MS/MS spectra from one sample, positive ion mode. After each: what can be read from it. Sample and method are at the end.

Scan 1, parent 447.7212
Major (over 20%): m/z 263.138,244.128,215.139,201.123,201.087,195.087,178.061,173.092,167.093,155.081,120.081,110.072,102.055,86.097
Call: Small ions: 102.055 C4H8NO2+, 86.097 C5H12N+. Observed at 3.2 min.

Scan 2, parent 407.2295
Major (over 20%): m/z 231.113 [C13H15N2O2+ (C7H16N2O3 lost)],230.129 [C13H16N3O+ (C7H15NO4 lost)],188.071 [C11H10NO2+],186.092 [C12H12NO+],120.081,110.072 [C5H8N3+],86.097 [C5H12N+]
Minor (up to 20%): m/z 197.129 [C10H17N2O2+],166.086 [C9H12NO2+],159.093 [C10H11N2+],146.059 [C9H8NO+],136.075,129.103,84.045 [C4H6NO+]
Call: Tentatively Gln-Leu-Phe, CC(C)CC(NC(=O)C(N)CCC(N)=O)C(=O)NC(Cc1ccccc1)C(=O)O or a related isomer (C20H30N4O5, [M+H]+). Class: Polypeptides. Estimated probability 0.52. Observed at 3.3 min.

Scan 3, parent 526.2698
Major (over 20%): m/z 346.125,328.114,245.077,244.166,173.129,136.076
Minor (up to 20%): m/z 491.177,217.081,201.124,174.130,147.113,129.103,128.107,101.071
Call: Small ions: 147.113 C6H15N2O2+, 101.071 C4H9N2O+. Observed at 2.9 min.

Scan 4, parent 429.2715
Major (over 20%): m/z 229.155 [C11H21N2O3+],229.118 [C10H17N2O4+],215.139 [C10H19N2O3+],201.123 [C9H17N2O3+],173.128 [C8H17N2O2+],136.076 [C8H10NO+],86.097 [C5H12N+]
Minor (up to 20%): m/z 230.157,203.139 [C9H19N2O3+],183.114 [C9H15N2O2+],129.104,120.080,110.072 [C5H8N3+],70.067
Call: Best ion formula, uncertain: C20H37N4O6+. Estimated probability 0.90. Observed at 3.0 min.

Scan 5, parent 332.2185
Major (over 20%): m/z 173.129 [C8H17N2O2+ (C7H13NO3 lost)],120.081,86.097 [C5H12N+]
Minor (up to 20%): m/z 201.123 [C9H17N2O3+ (C6H13NO2 lost)],174.133,147.113 [C6H15N2O2+ (C9H15NO3 lost)],143.081 [C6H11N2O2+ (C9H19NO3 lost)],132.103 [C6H14NO2+],130.086 [C6H12NO2+],129.103,128.106 [C7H14NO+],110.072 [C5H8N3+],84.082 [C5H10N+],84.045 [C4H6NO+]
Call: Best ion formula, uncertain: C15H30N3O5+. Class: Carboxylic acids and derivatives. A better scan would help confirm this. Estimated probability 0.88. Observed at 3.1 min.
Ranked candidates for C15H29N3O5 [M+H]+: Ser-Leu-Leu, CC(C)CC(NC(=O)C(CC(C)C)NC(=O)C(N)CO)C(=O)O: 27%; Ser-Ile-Ile, CCC(C)C(NC(=O)C(NC(=O)C(N)CO)C(C)CC)C(=O)O: 11%; Ser-Ile-Leu, CCC(C)C(NC(=O)C(N)CO)C(=O)NC(CC(C)C)C(=O)O: 9%; Ser-Leu-Ile, CCC(C)C(NC(=O)C(CC(C)C)NC(=O)C(N)CO)C(=O)O: 4%; Leu-Ser-Ile, CCC(C)C(NC(=O)C(CO)NC(=O)C(N)CC(C)C)C(=O)O: 3%; none of these: 46%

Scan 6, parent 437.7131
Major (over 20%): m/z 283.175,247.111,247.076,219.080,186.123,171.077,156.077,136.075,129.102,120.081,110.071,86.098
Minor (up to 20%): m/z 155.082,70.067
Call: Unknown. Observed at 3.1 min.

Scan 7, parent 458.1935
Major (over 20%): m/z 215.140 [C10H19N2O3+],136.076 [C8H10NO+]
Minor (up to 20%): m/z 277.117 [C14H17N2O4+ (C9H11NO3 lost)],265.119 [C13H17N2O4+ (C10H11NO3 lost)],243.134 [C11H19N2O4+],231.113 [C13H15N2O2+],229.155 [C11H21N2O3+],201.124 [C9H17N2O3+],189.086 [C7H13N2O4+],166.086 [C9H12NO2+],137.079,120.081,102.056 [C4H8NO2+],86.097 [C5H12N+]
Call: Tentatively Tyr-Glu-Phe, NC(Cc1ccc(O)cc1)C(=O)NC(CCC(=O)O)C(=O)NC(Cc1ccccc1)C(=O)O or a related isomer (C23H27N3O7, [M+H]+). Estimated probability 0.63. Observed at 3.1 min.
Ranked candidates for C23H27N3O7 [M+H]+: Tyr-Glu-Phe, NC(Cc1ccc(O)cc1)C(=O)NC(CCC(=O)O)C(=O)NC(Cc1ccccc1)C(=O)O: 63%; Glu-Tyr-Phe, NC(CCC(=O)O)C(=O)NC(Cc1ccc(O)cc1)C(=O)NC(Cc1ccccc1)C(=O)O: 7%; none of these: 30%

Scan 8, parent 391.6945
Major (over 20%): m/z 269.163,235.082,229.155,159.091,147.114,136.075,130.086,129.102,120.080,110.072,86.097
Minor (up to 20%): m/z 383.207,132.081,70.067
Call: Small ions: 132.081 C9H10N+, 86.097 C5H12N+. Observed at 3.1 min.

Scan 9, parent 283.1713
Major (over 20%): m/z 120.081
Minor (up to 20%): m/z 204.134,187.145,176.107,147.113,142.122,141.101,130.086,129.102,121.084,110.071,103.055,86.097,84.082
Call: Small ions: 103.055 C8H7+, 86.097 C5H12N+, 84.082 C5H10N+. Observed at 3.0 min.

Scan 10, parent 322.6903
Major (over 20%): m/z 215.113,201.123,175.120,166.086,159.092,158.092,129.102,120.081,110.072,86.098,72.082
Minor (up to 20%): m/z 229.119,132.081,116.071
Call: Small ions: 116.071 C5H10NO2+, 86.098 C5H12N+, 72.082 C4H10N+. Observed at 2.9 min.

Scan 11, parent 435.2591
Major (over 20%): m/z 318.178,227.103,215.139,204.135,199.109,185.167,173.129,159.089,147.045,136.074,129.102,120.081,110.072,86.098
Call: Small ions: 86.098 C5H12N+. Observed at 3.2 min.

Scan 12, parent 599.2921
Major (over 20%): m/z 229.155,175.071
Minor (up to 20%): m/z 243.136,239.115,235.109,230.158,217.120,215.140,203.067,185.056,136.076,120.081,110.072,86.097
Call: Small ions: 86.097 C5H12N+. Observed at 3.3 min.

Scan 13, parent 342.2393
Major (over 20%): m/z 229.155 [C11H21N2O3+ (C6H11NO lost)],187.144 [C9H19N2O2+ (C8H13NO2 lost)],86.097 [C5H12N+],70.067
Minor (up to 20%): m/z 244.166 [C11H22N3O3+ (C6H10O lost)],233.148 [C10H21N2O4+ (C7H11N lost)],230.159,183.149 [C10H19N2O+ (C7H13NO3 lost)],147.113 [C6H15N2O2+ (C11H17NO2 lost)],136.075 [C8H10NO+],130.086 [C6H12NO2+],129.103,120.081,110.071 [C5H8N3+]
Call: Tentatively Leu-Pro-Ile, CCC(C)C(NC(=O)C1CCCN1C(=O)C(N)CC(C)C)C(=O)O or a related isomer (C17H31N3O4, [M+H]+). Estimated probability 0.51. Observed at 3.1 min.

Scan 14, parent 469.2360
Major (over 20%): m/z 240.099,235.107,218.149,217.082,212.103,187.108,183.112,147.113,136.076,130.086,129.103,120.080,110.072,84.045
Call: Formula candidates: C26H33N2O6+ (score 0.20, explains 95%). Small ions: 147.113 C6H15N2O2+, 84.045 C4H6NO+. Observed at 2.9 min.

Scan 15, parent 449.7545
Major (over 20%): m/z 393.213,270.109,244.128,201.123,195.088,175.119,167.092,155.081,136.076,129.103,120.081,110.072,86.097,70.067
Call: Small ions: 86.097 C5H12N+. Observed at 3.2 min.

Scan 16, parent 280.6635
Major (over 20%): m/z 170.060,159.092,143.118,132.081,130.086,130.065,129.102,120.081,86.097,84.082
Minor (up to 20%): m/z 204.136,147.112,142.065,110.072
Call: Unknown. Observed at 3.3 min.

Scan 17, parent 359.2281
Major (over 20%): m/z 229.154 [C11H21N2O3+ (C5H10N2O2 lost)],201.125 [C9H17N2O3+ (C7H14N2O2 lost)],200.139 [C9H18N3O2+ (C7H13NO3 lost)],183.113 [C9H15N2O2+ (C7H16N2O3 lost)],155.118 [C8H15N2O+],143.117 [C7H15N2O+],141.102 [C7H13N2O+],136.077 [C8H10NO+],132.102 [C6H14NO2+],129.103,120.081,110.072 [C5H8N3+],86.097 [C5H12N+],70.066 [C4H8N+]
Call: Tentatively Asn-Ile-Leu, CCC(C)C(NC(=O)C(N)CC(N)=O)C(=O)NC(CC(C)C)C(=O)O or a related isomer (C16H30N4O5, [M+H]+). Class: Polypeptides. Estimated probability 0.52. Observed at 2.9 min.

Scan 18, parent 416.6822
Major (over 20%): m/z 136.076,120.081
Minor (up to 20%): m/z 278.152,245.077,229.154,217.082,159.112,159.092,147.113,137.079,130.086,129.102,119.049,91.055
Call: Small ions: 159.092 C10H11N2+, 91.055 C7H7+. Observed at 3.1 min.

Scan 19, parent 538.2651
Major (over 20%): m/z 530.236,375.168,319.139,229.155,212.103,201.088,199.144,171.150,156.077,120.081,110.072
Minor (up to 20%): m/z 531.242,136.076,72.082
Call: Not annotated. Observed at 3.3 min.

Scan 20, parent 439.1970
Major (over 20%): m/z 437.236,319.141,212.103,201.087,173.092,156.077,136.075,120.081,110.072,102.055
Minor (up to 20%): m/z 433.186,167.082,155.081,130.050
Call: Small ions: 130.050 C5H8NO3+, 102.055 C4H8NO2+. Observed at 3.0 min.

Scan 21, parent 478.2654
Major (over 20%): m/z 417.247 [C20H34N4NaO4+ (CH3NO2 lost)],393.715,393.212,369.178,341.183,287.135,272.125,270.109,175.119 [C6H15N4O2+],155.082 [C7H11N2O2+],143.118 [C7H15N2O+],120.081,86.097 [C5H12N+],70.066 [C4H8N+]
Call: Best ion formula, uncertain: C21H37N5NaO6+. Another ion of the same compound would help confirm this. Estimated probability 0.57. Observed at 3.3 min.

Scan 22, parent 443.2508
Major (over 20%): m/z 244.165 [C11H22N3O3+ (C9H13NO4 lost)],235.108 [C12H15N2O3+],229.155 [C11H21N2O3+],217.120 [C9H17N2O4+],215.139 [C10H19N2O3+],201.124 [C9H17N2O3+],185.164 [C10H21N2O+],157.133 [C8H17N2O+],136.076 [C8H10NO+],129.102,120.080,110.071 [C5H8N3+],86.097 [C5H12N+],70.066 [C4H8N+]
Call: Ion C20H35N4O7+, likely [M+H]+ of C20H34N4O7; structure open. A better scan would help confirm this. Estimated probability 0.84. Observed at 2.9 min.
Ranked candidates for C20H34N4O7 [M+H]+: CCC(C)C(NC(=O)C1CCCN1C(=O)C(CC(=O)O)NC(=O)C(N)C(C)C)C(=O)O (in silico): 5%; CC(C)CC(NC(=O)C1CCCN1C(=O)C(CC(=O)O)NC(=O)C(N)C(C)C)C(=O)O (in silico): 5%; none of these: 90%

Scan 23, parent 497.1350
Major (over 20%): m/z 275.069,247.075,179.048,172.061 [C7H10NO4+],148.039 [C8H6NO2+],130.050 [C5H8NO3+]
Minor (up to 20%): m/z 229.156,229.064,189.033,187.144 [C9H19N2O2+],162.023 [C5H8NO3S+],136.076 [C8H10NO+],120.081,110.073
Call: Ion C20H25N4O9S+, likely [M+H]+ of C20H24N4O9S; structure open. Class: Carboxylic acids and derivatives. Estimated probability 0.79. Observed at 3.0 min.
Ranked candidates for C20H24N4O9S [M+H]+: CC(=O)NC(CCC(=O)NC(CSC(=O)c1ccccc1NC=O)C(=O)NCC(=O)O)C(=O)O (in silico): 10%; none of these: 90%

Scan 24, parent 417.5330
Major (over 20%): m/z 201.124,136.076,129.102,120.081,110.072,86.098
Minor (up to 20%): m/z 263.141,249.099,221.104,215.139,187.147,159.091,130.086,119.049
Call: Small ions: 159.091 C10H11N2+, 86.098 C5H12N+. Observed at 3.3 min.

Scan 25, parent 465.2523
Major (over 20%): m/z 244.165 [C11H22N3O3+],235.144 [C13H19N2O2+],235.108 [C12H15N2O3+],215.139 [C10H19N2O3+],215.103 [C9H15N2O4+],187.108 [C8H15N2O3+],173.128 [C8H17N2O2+],147.115,136.076 [C8H10NO+],129.102,127.050 [C5H7N2O2+],120.081,110.071 [C5H8N3+],86.097 [C5H12N+]
Call: Best ion formula, uncertain: C26H33N4O4+. The call may need more than this one scan. Estimated probability 0.57. Observed at 3.2 min.
Ranked candidates for C26H32N4O4 [M+H]+: CCC(C)C(NC(=O)C(N)Cc1ccccc1)C(=O)NC(Cc1c[nH]c2ccccc12)C(=O)O: 22%; none of these: 78%

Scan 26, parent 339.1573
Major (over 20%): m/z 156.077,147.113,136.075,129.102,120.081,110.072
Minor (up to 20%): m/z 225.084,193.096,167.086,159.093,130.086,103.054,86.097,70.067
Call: Formula candidates: C16H23N2O6+ (score 0.11, explains 88%). Mass differences fit C6H12O6 to 159.093, C8H13NO5 to 136.075. Small ions: 86.097 C5H12N+. Observed at 2.9 min.

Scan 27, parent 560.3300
Major (over 20%): m/z 342.203 [C16H28N3O5+],215.139 [C10H19N2O3+],213.160 [C11H21N2O2+],197.129 [C10H17N2O2+],185.165 [C10H21N2O+],86.097 [C5H12N+]
Minor (up to 20%): m/z 343.207,243.134 [C11H19N2O4+],229.118 [C10H17N2O4+],225.123 [C11H17N2O3+],219.134 [C9H19N2O4+],214.163,186.168,106.051 [C3H8NO3+]
Call: Tentatively CCC(C)C(NC(=O)C(NC(=O)C(CC(C)C)NC(=O)C(N)CCC(=O)O)C(C)C)C(=O)NC(CO)C(=O)O or a related isomer (C25H45N5O9, [M+H]+). Estimated probability 0.52. Observed at 3.0 min.

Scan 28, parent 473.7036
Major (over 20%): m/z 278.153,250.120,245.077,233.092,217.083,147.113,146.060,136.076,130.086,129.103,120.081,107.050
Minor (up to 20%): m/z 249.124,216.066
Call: No confident match or formula. Observed at 3.3 min.

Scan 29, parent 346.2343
Major (over 20%): m/z 233.150 [C10H21N2O4+ (C6H11NO lost)],187.144 [C9H19N2O2+ (C7H13NO3 lost)],142.123 [C8H16NO+],132.102 [C6H14NO2+],86.097 [C5H12N+]
Minor (up to 20%): m/z 215.139 [C10H19N2O3+ (C6H13NO2 lost)],169.134 [C9H17N2O+ (C7H15NO4 lost)],159.092 [C10H11N2+ (C6H21NO5 lost)],143.118 [C7H15N2O+],129.104,120.081,110.072 [C5H8N3+],84.045 [C4H6NO+],74.061 [C3H8NO+]
Call: Tentatively Thr-Leu-Ile, CCC(C)C(NC(=O)C(CC(C)C)NC(=O)C(N)C(C)O)C(=O)O or a related isomer (C16H31N3O5, [M+H]+). Class: Polypeptides. Estimated probability 0.52. Observed at 3.1 min.

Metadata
Sample origin: Mus musculus
Instrument: impact
Sample: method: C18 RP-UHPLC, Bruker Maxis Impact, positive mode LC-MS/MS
Tags: GNPS, Metabolomics, mus musculus
